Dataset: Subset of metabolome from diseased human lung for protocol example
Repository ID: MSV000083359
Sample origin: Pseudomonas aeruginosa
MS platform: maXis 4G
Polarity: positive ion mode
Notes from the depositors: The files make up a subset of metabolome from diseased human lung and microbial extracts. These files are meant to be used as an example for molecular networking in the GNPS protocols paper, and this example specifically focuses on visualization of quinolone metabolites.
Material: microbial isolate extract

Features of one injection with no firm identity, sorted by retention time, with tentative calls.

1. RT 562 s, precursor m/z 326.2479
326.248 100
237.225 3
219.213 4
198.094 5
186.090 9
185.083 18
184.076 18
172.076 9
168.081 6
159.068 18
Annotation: Tentative formulas, best first: C22H32NO+ 0.84. The first would be C22H31NO as [M+H]+. Assuming C22H32NO+: fragment formulas: 186.090 C12H12NO+, 184.076 C12H10NO+, 172.076 C11H10NO+, 168.081 C12H10N+.

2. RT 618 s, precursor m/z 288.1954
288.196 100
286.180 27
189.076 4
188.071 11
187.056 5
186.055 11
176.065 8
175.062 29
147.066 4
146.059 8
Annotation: Ion formula C18H26NO2+; adduct and structure open.

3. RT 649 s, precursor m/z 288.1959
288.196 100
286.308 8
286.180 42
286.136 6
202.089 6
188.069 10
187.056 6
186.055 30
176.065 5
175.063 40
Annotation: Best ion formula, uncertain: C18H26NO2+. This spectrum alone may not be enough to confirm it.

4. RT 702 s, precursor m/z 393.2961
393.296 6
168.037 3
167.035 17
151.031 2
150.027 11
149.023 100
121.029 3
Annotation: Ion C22H42NaO4+, likely [M+Na]+ of C22H42O4; structure open.

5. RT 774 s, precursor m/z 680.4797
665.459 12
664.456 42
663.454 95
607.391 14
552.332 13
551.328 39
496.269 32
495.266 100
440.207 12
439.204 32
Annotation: Likely Tris(2,4-di-tert-butylphenyl)phosphate, CC(C)(C)c1ccc(OP(=O)(Oc2ccc(C(C)(C)C)cc2C(C)(C)C)Oc2ccc(C(C)(C)C)cc2C(C)(C)C)c(C(C)(C)C)c1 (C42H63O4P, [M+NH4]+). Likely class: Organic phosphoric acids and derivatives.
Structure candidates for C42H63O4P [M+NH4]+, most likely first: Tris(2,4-di-tert-butylphenyl)phosphate, CC(C)(C)c1ccc(OP(=O)(Oc2ccc(C(C)(C)C)cc2C(C)(C)C)Oc2ccc(C(C)(C)C)cc2C(C)(C)C)c(C(C)(C)C)c1: 0.76; other: 0.24
Annotated peaks: 439.204 = C26H32O4P+; 495.266 = C30H40O4P+; 551.328 = C34H48O4P+; 607.391 = C38H56O4P+ (C4H11N lost); 663.454 = C42H64O4P+ (NH3 lost)

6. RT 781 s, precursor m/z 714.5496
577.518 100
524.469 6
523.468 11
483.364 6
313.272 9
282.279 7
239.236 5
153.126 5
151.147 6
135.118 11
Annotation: Small ions: 135.118 C10H15+. Tentative formulas, best first: C38H77NNaO9+ 0.09.
